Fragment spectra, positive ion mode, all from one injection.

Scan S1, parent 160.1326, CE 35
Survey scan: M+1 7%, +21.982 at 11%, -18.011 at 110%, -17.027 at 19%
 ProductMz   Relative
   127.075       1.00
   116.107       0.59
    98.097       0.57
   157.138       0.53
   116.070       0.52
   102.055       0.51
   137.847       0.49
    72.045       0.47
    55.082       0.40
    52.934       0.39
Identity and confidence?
Ion formula C8H18NO2+; adduct and structure open. Some main peaks are unassigned, so the spectrum may be mixed. tR 172 s.

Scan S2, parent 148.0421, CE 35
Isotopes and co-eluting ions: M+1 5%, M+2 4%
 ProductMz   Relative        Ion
    86.060       1.00 C4H8NO+ (loss of CH2OS)
   122.060       0.44
    94.065       0.39
   132.102       0.33
    88.040       0.20 C3H6NO2+ (loss of C2H4S)
Which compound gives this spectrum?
Best ion formula, uncertain: C5H10NO2S+. tR 172 s.

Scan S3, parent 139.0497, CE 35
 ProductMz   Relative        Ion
   121.039       1.00 C6H5N2O+ (loss of H2O)
   139.050       0.37 C6H7N2O2+ precursor
    56.965       0.25
   111.080       0.20
    97.066       0.11
    93.070       0.09
    75.062       0.06
Identity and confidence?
Likely formula C6H6N2O2 ([M+H]+, ion C6H7N2O2+). This scan alone may not settle the call. The spectrum may be mixed. tR 172 s.
Chance of each structure for C6H6N2O2 [M+H]+: Urocanic acid, O=C(O)C=Cc1cnc[nH]1 (0.29); Nicoxamat, O=C(NO)c1cccnc1 (0.08); 2-aminonicotinic acid, Nc1ncccc1C(=O)O (0.07); something else (0.56)

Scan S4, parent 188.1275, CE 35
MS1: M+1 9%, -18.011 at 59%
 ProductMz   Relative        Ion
   170.117       1.00 C9H16NO2+ (loss of H2O)
   125.096       0.50 C8H13O+ (loss of CH5NO2)
   107.086       0.31 C8H11+ (loss of CH7NO3)
    97.101       0.31 C7H13+ (loss of C2H5NO3)
   135.080       0.30 C9H11O+ (loss of 2 H2O + NH3)
   142.122       0.29 C8H16NO+ (loss of CH2O2)
   153.090       0.23 C9H13O2+ (loss of H2O + NH3)
   124.112       0.17 C8H14N+ (loss of CH2O2 + H2O)
    83.086       0.13 C6H11+ (loss of C3H7NO3)
   152.106       0.08 C9H14NO+ (loss of 2 H2O)
    93.070       0.05 C7H9+ (loss of C2H9NO3)
    79.055       0.05 C6H7+ (loss of C3H11NO3)
    67.055       0.04 C5H7+ (loss of C4H11NO3)
   171.101       0.04 C9H15O3+ (loss of NH3)
   109.101       0.04
   100.112       0.03
Annotation?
[M+H]+ of C9H17NO3; best candidate, uncertain: 9-amino-9-oxononanoic acid, NC(=O)CCCCCCCC(=O)O. Likely class: Fatty Acyls. tR 182 s.
Chance of each structure for C9H17NO3 [M+H]+: 9-amino-9-oxononanoic acid, NC(=O)CCCCCCCC(=O)O (0.53); 8-amino-7-oxononanoic acid, CC(N)C(=O)CCCCCC(=O)O (0.07); 8-amino-2-methyl-8-oxooctanoic acid, CC(CCCCCC(N)=O)C(=O)O (0.05); something else (0.35)

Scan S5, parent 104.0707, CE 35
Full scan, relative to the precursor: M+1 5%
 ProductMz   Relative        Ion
    86.060       1.00 C4H8NO+ (loss of H2O)
   104.071       0.91 C4H10NO2+ precursor
    57.034       0.21 C3H5O+ (loss of CH5NO)
    58.066       0.07 C3H8N+ (loss of CH2O2)
    75.044       0.04
What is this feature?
Tentatively 3-aminoisobutanoic acid, CC(CN)C(=O)O or a related isomer (C4H9NO2, [M+H]+). tR 185 s.
Chance of each structure for C4H9NO2 [M+H]+: 3-aminoisobutanoic acid, CC(CN)C(=O)O (0.40); something else (0.60)

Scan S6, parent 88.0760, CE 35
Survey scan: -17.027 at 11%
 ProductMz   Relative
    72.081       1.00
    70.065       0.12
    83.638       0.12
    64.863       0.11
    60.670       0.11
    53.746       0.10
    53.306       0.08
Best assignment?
Likely formula C4H9NO ([M+H]+, ion C4H10NO+). tR 185 s.

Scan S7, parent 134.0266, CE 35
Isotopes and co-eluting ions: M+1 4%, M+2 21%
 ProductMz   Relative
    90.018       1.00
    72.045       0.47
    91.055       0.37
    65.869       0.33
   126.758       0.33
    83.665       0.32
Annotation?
Best ion formula, uncertain: C4H8NO2S+. This scan alone may not settle the call. Some main peaks are unassigned, so the spectrum may be mixed. tR 191 s.

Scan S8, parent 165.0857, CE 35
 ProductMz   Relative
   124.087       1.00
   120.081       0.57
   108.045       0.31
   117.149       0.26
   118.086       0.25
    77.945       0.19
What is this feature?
By mass alone: 118.086 C5H12NO2+. The spectrum may be mixed. tR 197 s.

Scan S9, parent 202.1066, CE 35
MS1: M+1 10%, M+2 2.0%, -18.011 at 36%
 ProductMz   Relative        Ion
   151.075       1.00
    90.055       0.80 C3H8NO2+ (loss of C6H8O2)
   159.102       0.79 C8H15O3+ (loss of HNCO)
    83.049       0.73 C5H7O+ (loss of C4H9NO3)
   123.080       0.66 C8H11O+ (loss of CH5NO3)
    95.086       0.46 C7H11+ (loss of C2H5NO4)
   126.055       0.36 C6H8NO2+ (loss of C3H8O2)
   105.070       0.35 C8H9+ (loss of CH7NO4)
   144.102       0.34 C7H14NO2+ (loss of C2H2O2)
   141.091       0.30 C8H13O2+ (loss of CH3NO2)
   158.118       0.28 C8H16NO2+ (loss of CO2)
   128.047       0.28
   160.958       0.27
    62.067       0.22
Identity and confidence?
Ion formula C9H16NO4+; adduct and structure open. tR 201 s.

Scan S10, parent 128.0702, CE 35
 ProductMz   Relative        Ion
    84.045       1.00 C4H6NO+ (loss of C2H4O)
    86.006       0.31
   105.158       0.24
    84.945       0.22
    64.691       0.22
What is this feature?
Ion formula C6H10NO2+; adduct and structure open. The spectrum may be mixed. tR 201 s.

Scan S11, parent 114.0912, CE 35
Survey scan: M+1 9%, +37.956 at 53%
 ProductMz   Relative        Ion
    70.066       1.00 C4H8N+ (loss of C2H4O)
    98.060       0.49 C5H8NO+ (loss of CH4)
    88.076       0.27 C4H10NO+ (loss of C2H2)
    71.050       0.18 C4H7O+ (loss of C2H5N)
What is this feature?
Likely formula C6H11NO ([M+H]+, ion C6H12NO+). tR 204 s.
Chance of each structure for C6H11NO [M+H]+: 2,4,5-trimethyl-2,5-dihydro-1,3-oxazole, CC1=NC(C)OC1C (0.26); something else (0.74)

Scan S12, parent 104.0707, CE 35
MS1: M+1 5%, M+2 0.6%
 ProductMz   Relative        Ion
    86.060       1.00 C4H8NO+ (loss of H2O)
   104.071       0.85 C4H10NO2+ precursor
    57.034       0.15 C3H5O+ (loss of CH5NO)
    58.066       0.06 C3H8N+ (loss of CH2O2)
    75.044       0.04
Annotation?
Tentatively 3-aminoisobutanoic acid, CC(CN)C(=O)O or a related isomer (C4H9NO2, [M+H]+). tR 207 s.
Chance of each structure for C4H9NO2 [M+H]+: 3-aminoisobutanoic acid, CC(CN)C(=O)O (0.40); something else (0.60)

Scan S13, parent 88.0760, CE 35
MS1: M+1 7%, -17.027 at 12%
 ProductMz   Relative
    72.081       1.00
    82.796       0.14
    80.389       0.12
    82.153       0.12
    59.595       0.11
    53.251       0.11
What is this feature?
Ion formula C4H10NO+; adduct and structure open. This scan alone may not settle the call. tR 207 s.

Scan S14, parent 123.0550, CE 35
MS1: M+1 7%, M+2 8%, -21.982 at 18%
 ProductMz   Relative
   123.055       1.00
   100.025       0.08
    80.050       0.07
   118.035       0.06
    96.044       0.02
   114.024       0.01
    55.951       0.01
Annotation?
Best ion formula, uncertain: C6H7N2O+. tR 213 s.

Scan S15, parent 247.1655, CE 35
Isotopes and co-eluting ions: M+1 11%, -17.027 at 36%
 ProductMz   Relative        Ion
   124.087       1.00 C6H10N3+ (loss of C6H9N3)
   148.087       0.05 C8H10N3+ (loss of C4H9N3)
   165.113       0.03
Annotation?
Best ion formula, uncertain: C12H19N6+. This scan alone may not settle the call. tR 213 s.

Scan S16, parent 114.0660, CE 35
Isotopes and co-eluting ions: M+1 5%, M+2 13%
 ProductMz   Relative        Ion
   114.066       1.00 C4H8N3O+ precursor
    72.045       0.13 C3H6NO+ (loss of CH2N2)
    86.072       0.09 C3H8N3+ (loss of CO)
   104.082       0.04
    86.060       0.03
    96.081       0.02
    79.055       0.01
    60.045       0.01 C2H6NO+ (loss of C2H2N2)
    68.050       0.01
    56.933       0.01
Identity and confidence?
Tentatively Creatinine, CN1CC(=O)NC1=N or a related isomer (C4H7N3O, [M+H]+). tR 217 s.
Chance of each structure: Creatinine, CN1CC(=O)NC1=N as [M+H]+ (0.25); Creatine, CN(CC(=O)O)C(=N)N as [M+H-H2O]+ (0.07); something else (0.68)

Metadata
Organism or sample type: Mus musculus
Mass spectrometer: Thermo Q Exactive Orbitrap
Health: normal pregnancy (euglycemic)
Time: embryonic day 12
Material: fetal brain
Treatment: 13C-glucose infusion of dam for 3 hours
Genotype: wild type dam
Study: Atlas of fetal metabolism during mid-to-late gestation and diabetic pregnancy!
